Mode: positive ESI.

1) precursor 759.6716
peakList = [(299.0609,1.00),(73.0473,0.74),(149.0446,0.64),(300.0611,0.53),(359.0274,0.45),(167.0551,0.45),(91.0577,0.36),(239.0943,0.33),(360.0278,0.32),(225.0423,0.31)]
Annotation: Small ions: 149.0446 C5H9O5+. The spectrum may be mixed. Retention time: 801 s. Collision energy 30.

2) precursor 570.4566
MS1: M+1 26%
peakList = [(89.0601,1.00,"C4H9O2+"),(133.0857,0.68,"C6H13O3+"),(177.1115,0.13,"C8H17O4+"),(170.1225,0.05),(279.2483,0.05),(567.1913,0.05),(378.6768,0.05),(381.7170,0.05),(130.0704,0.04),(131.9650,0.04)]
Annotation: Best ion formula, uncertain: C29H64NO9+. This spectrum alone may not be enough to confirm it. Retention time: 796 s. Collision energy 30.

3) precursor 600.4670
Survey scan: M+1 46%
peakList = [(210.0675,1.00),(89.0601,0.83,"C4H9O2+"),(133.0857,0.52,"C6H13O3+"),(177.1116,0.17,"C8H17O4+"),(210.0813,0.17),(210.0563,0.15),(210.0906,0.14),(422.0903,0.08),(269.2972,0.08),(498.1414,0.08)]
Annotation: Best ion formula, uncertain: C30H66NO10+. This spectrum alone may not be enough to confirm it. Retention time: 797 s. Collision energy 30.

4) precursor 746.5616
peakList = [(384.3250,1.00),(89.0600,0.43,"C4H9O2+"),(401.3517,0.33),(83.0608,0.25),(385.3283,0.23),(133.0858,0.18,"C6H13O3+"),(355.2987,0.10),(117.0698,0.09,"C9H9+"),(131.0854,0.08,"C10H11+"),(402.3541,0.08)]
Annotation: Best ion formula, uncertain: C37H80NO13+. This spectrum alone may not be enough to confirm it. The spectrum may be mixed. Retention time: 795 s. Collision energy 30.
Candidates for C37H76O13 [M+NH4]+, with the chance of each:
- CCCCCCCCCCCCCOCCOCCOCCOCCOCCOCCOCCOCCOCCOCCOCCOCCO, p=0.20
- none of these, p=0.80

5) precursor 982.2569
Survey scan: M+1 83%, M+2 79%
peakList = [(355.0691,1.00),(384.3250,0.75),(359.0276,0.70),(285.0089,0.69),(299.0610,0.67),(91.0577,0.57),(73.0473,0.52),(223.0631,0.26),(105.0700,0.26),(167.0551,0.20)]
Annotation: Reads as siloxane background ion. Retention time: 793 s. Collision energy 30.

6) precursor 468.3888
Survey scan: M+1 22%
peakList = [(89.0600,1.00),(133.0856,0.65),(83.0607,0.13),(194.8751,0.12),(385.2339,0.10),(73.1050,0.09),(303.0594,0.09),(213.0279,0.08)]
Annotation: Best ion formula, uncertain: C24H54NO7+. Retention time: 800 s. Collision energy 30.
Candidates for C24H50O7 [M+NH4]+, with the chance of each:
- Hexaethylene glycol monododecyl ether, CCCCCCCCCCCCOCCOCCOCCOCCOCCOCCO, p=0.16
- none of these, p=0.84

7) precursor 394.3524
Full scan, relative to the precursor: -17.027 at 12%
peakList = [(89.0600,1.00),(195.1221,0.77,"C8H19O5+"),(133.0858,0.75),(237.1996,0.17),(180.8658,0.16),(61.0050,0.15),(344.4091,0.14),(50.9451,0.14),(302.9041,0.14),(367.6989,0.14)]
Annotation: Best ion formula, uncertain: C21H48NO5+. This spectrum alone may not be enough to confirm it. Retention time: 795 s. Collision energy 30.
Candidates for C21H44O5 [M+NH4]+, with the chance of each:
- 2-[2-[2-(2-tridecoxyethoxy)ethoxy]ethoxy]ethanol, CCCCCCCCCCCCCOCCOCCOCCOCCO, p=0.11
- none of these, p=0.89

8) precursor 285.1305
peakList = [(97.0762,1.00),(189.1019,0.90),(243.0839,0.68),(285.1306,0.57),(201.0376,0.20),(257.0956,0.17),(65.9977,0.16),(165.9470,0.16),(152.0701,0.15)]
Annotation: Mass differences fit C3H6 to 243.0839. Small ions: 97.0762 C5H9N2+. Retention time: 799 s. Collision energy 30.

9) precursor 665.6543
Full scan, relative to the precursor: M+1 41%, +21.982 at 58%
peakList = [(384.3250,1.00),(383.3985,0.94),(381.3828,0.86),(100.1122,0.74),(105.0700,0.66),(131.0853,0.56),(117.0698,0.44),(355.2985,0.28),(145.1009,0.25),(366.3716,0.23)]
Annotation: Ion C42H85N2O3+, likely [M+H]+ of C42H84N2O3; structure open. Retention time: 800 s. Collision energy 30.

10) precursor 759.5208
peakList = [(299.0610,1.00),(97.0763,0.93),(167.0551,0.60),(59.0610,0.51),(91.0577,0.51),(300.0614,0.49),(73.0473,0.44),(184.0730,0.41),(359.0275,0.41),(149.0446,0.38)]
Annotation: Small ions: 149.0446 C5H9O5+, 97.0763 C5H9N2+. The spectrum may be mixed. Retention time: 798 s. Collision energy 30.

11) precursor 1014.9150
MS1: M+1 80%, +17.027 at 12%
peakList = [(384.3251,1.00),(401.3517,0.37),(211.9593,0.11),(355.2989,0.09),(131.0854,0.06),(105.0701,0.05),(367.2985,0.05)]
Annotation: Small ions: 131.0854 C10H11+, 105.0701 C8H9+. Retention time: 794 s. Collision energy 30.

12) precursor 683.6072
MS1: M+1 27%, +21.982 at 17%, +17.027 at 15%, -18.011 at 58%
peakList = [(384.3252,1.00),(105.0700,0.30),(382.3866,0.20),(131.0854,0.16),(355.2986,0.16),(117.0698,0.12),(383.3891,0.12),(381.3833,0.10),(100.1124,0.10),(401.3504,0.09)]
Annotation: Small ions: 131.0854 C10H11+, 117.0698 C9H9+, 105.0700 C8H9+, 100.1124 C6H14N+. Retention time: 801 s. Collision energy 30.

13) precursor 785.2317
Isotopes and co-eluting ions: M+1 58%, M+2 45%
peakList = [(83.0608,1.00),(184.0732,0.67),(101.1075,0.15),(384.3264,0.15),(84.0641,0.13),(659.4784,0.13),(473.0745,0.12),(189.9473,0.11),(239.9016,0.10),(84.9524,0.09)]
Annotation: Small ions: 101.1075 C5H13N2+, 83.0608 C4H7N2+. Retention time: 800 s. Collision energy 30.

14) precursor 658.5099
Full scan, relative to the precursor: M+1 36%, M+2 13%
peakList = [(89.0600,1.00,"C4H9O2+"),(133.0857,0.59,"C6H13O3+"),(359.3123,0.19),(358.3100,0.15,"C24H40NO+"),(105.0702,0.14,"C8H9+"),(177.1119,0.13,"C8H17O4+"),(385.3289,0.09),(87.0445,0.07,"C4H7O2+"),(122.0968,0.05),(371.6671,0.05)]
Annotation: Ion C33H72NO11+, likely [M+NH4]+ of C33H68O11; structure open. Retention time: 795 s. Collision energy 30.
Candidates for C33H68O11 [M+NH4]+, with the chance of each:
- C13-Alcohol-10-ethoxylate, CCCCCCCCCCCCCOCCOCCOCCOCCOCCOCCOCCOCCOCCOCCO, p=0.11
- CCCCCCCCCCCC(C)OCCOCCOCCOCCOCCOCCOCCOCCOCCOCCO, p=0.11
- CC(C)CCCCCCCCCCOCCOCCOCCOCCOCCOCCOCCOCCOCCOCCO, p=0.05
- none of these, p=0.73

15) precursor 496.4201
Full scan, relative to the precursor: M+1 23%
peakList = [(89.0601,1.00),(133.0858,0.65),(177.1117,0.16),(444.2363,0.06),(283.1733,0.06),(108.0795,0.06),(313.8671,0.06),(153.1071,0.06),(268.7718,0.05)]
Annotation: Ion C26H58NO7+, likely [M+NH4]+ of C26H54O7; structure open. Retention time: 797 s. Collision energy 30.
Candidates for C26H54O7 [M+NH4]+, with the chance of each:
- 3,6,9,12,15,18-Hexaoxadotriacontan-1-ol, CCCCCCCCCCCCCCOCCOCCOCCOCCOCCOCCO, p=0.30
- CCCCCCCCCCCCC(C)OCCOCCOCCOCCOCCOCCO (in silico), p=0.07
- none of these, p=0.63

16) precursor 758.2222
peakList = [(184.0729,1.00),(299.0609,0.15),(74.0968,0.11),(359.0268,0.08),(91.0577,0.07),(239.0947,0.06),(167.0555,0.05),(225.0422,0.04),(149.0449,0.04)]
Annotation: Reads as siloxane background ion. A better scan would help confirm this. Retention time: 793 s. Collision energy 30.

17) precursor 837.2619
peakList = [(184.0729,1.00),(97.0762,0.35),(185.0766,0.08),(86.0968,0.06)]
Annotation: Small ions: 97.0762 C5H9N2+, 86.0968 C5H12N+. The spectrum may be mixed. Retention time: 801 s. Collision energy 30.

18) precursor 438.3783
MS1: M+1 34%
peakList = [(89.0601,1.00),(133.0858,0.98),(239.1485,0.22,"C10H23O6+"),(177.1119,0.11),(151.0958,0.08,"C6H15O4+"),(91.0543,0.06,"C7H7+"),(65.0644,0.05),(113.8947,0.05)]
Annotation: Ion C23H52NO6+, likely [M+NH4]+ of C23H48O6; structure open. Retention time: 797 s. Collision energy 30.
Candidates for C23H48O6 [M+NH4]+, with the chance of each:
- 2-[2-[2-[2-(2-tridecoxyethoxy)ethoxy]ethoxy]ethoxy]ethanol, CCCCCCCCCCCCCOCCOCCOCCOCCOCCO, p=0.13
- CCCCCCCCCCCC(C)OCCOCCOCCOCCOCCO (in silico), p=0.08
- CCCCCCCC(CCCCC)OCCOCCOCCOCCOCCO, p=0.03
- none of these, p=0.76

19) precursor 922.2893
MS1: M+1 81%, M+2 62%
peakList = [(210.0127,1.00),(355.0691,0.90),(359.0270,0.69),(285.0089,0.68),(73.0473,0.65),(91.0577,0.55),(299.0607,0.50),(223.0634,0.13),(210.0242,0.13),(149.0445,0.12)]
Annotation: Reads as siloxane background ion. Retention time: 800 s. Collision energy 30.

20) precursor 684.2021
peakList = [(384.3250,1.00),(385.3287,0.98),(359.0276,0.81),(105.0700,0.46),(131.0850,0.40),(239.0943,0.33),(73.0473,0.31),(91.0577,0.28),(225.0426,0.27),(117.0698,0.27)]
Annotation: Small ions: 117.0698 C9H9+, 105.0700 C8H9+. The spectrum may be mixed. Retention time: 799 s. Collision energy 30.

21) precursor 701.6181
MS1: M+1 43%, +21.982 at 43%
peakList = [(384.3250,1.00),(401.3515,0.18),(355.2988,0.15,"C25H39O+"),(105.0700,0.12,"C8H9+"),(131.0853,0.10,"C10H11+"),(117.0698,0.10,"C9H9+"),(367.2990,0.06,"C26H39O+"),(122.0964,0.05,"C8H12N+"),(145.1009,0.04,"C11H13+")]
Annotation: Best ion formula, uncertain: C44H81N2O4+. Class: Fatty Acyls. Retention time: 793 s. Collision energy 30.
Candidates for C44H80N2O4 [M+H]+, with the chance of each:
- CCCCCCC(O)CCCCCCCCCCC(=O)NCc1cccc(CNC(=O)CCCCCCCCCCC(O)CCCCCC)c1, p=0.51
- none of these, p=0.49

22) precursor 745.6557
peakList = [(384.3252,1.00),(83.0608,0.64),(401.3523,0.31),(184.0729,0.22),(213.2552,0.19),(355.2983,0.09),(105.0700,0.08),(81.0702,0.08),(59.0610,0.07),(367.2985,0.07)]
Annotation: Small ions: 105.0700 C8H9+, 83.0608 C4H7N2+, 81.0702 C6H9+. Retention time: 799 s. Collision energy 30.

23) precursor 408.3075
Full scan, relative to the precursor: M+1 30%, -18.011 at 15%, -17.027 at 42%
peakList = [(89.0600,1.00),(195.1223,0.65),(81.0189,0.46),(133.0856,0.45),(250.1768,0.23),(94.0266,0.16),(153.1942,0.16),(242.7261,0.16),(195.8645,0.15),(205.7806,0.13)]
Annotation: Small ions: 133.0856 C6H13O3+, 89.0600 C4H9O2+. Possible markers: 133.0856 (polyethylene glycol unit), 89.0600 (polyethylene glycol unit). Retention time: 798 s. Collision energy 30.

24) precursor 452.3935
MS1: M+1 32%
peakList = [(89.0600,1.00),(133.0858,0.78),(239.1483,0.23,"C10H23O6+"),(163.1326,0.15,"C8H19O3+"),(177.1118,0.15),(151.0961,0.08,"C6H15O4+"),(145.1222,0.07,"C8H17O2+"),(262.7123,0.07),(68.9344,0.06),(213.0061,0.06)]
Annotation: Tentatively CCCCCCCCCCCCCCOCCOCCOCCOCCOCCO or a related isomer (C24H50O6, [M+NH4]+). Class: Organooxygen compounds. Retention time: 800 s. Collision energy 30.
Candidates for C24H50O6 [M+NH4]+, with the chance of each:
- CCCCCCCCCCCCCCOCCOCCOCCOCCOCCO, p=0.42
- none of these, p=0.58

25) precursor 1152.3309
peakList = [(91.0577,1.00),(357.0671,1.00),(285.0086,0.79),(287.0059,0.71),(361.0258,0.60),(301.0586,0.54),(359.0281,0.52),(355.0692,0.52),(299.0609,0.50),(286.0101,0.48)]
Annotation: Not annotated. Retention time: 796 s. Collision energy 30.

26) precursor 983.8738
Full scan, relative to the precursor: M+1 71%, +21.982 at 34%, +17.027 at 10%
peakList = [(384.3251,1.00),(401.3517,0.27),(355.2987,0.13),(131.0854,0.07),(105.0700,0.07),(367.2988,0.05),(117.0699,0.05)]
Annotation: Small ions: 131.0854 C10H11+, 105.0700 C8H9+. Retention time: 796 s. Collision energy 30.

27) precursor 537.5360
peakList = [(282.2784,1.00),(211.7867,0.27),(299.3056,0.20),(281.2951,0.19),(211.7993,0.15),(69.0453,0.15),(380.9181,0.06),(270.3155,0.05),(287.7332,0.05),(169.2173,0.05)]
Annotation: Composition C34H69N2O2+; not identified further. A better scan would help confirm this. The spectrum may be mixed. Retention time: 797 s. Collision energy 30.

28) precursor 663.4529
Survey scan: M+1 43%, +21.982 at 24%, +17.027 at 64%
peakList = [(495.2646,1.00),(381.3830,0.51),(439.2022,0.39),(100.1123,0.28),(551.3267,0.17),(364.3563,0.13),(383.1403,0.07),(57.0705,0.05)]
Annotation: Best ion formula, uncertain: C42H64O4P+. A better scan would help confirm this. Retention time: 794 s. Collision energy 30.

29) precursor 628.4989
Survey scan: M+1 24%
peakList = [(89.0600,1.00,"C4H9O2+"),(133.0858,0.57,"C6H13O3+"),(177.1121,0.10,"C8H17O4+"),(355.0693,0.06),(211.0868,0.05),(238.9901,0.05),(419.7261,0.05),(219.2156,0.05),(165.1549,0.05),(174.8644,0.05)]
Annotation: Tentatively CCCCCCCCCCCCCCOCCOCCOCCOCCOCCOCCOCCOCCOCCO or a related isomer (C32H66O10, [M+NH4]+). Retention time: 800 s. Collision energy 30.
Candidates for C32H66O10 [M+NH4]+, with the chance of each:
- CCCCCCCCCCCCCCOCCOCCOCCOCCOCCOCCOCCOCCOCCO, p=0.38
- none of these, p=0.62

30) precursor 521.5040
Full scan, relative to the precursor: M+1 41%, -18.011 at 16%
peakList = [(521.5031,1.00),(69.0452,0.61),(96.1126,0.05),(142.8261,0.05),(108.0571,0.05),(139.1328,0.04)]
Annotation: Small ions: 69.0452 C3H5N2+. Ranked ion formulas (unconfirmed): C33H65N2O2+ (60% of fragment height). Retention time: 796 s. Collision energy 30.

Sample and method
Acquired on: Thermo Q Exactive HF-X Orbitrap
Run type: pooled QC
Method: reversed phase C30, polarity switching
Run details: sample source: Plasma VLDL Fraction; chromatography: Reversed phase; Thermo Accucore C30 (150 x 2.1 mm, 2.6 µm); material: Blood (plasma)
Dataset: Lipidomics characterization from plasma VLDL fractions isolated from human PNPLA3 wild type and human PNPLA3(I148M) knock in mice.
